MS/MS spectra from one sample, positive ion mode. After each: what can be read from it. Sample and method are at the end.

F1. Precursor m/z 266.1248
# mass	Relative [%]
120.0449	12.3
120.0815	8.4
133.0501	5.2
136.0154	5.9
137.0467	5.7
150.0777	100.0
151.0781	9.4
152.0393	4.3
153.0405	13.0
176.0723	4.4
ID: Ion formula probably C11H16N5O3+. Retention time: 0.6 min.
Assigned peaks: 120.0449 = C7H6NO+; 120.0815 = C8H10N+; 133.0501 = C6H5N4+; 150.0777 = C6H8N5+; 153.0405 = C5H5N4O2+

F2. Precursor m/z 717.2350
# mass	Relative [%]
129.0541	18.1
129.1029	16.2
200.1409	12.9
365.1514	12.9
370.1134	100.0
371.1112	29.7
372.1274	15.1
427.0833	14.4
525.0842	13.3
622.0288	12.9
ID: By mass alone: 129.1029 C6H13N2O+. Formula: undetermined. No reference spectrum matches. Retention time: 2.4 min.

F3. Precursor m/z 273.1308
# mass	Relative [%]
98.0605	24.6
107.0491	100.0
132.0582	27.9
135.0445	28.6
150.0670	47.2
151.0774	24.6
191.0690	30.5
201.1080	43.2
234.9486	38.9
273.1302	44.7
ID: By mass alone: 107.0491 C7H7O+, 98.0605 C5H8NO+. Formula: undetermined. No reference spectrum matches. Retention time: 2.9 min.

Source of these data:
Organism: Mus musculus
Acquired on: maXis
Run details: method: C18 reverse phase, positive ESI LC-MS/MS; treatment stage: Post-treatment; material: feces; treatment: 6SL in drinking water; time: day after treatment: d17
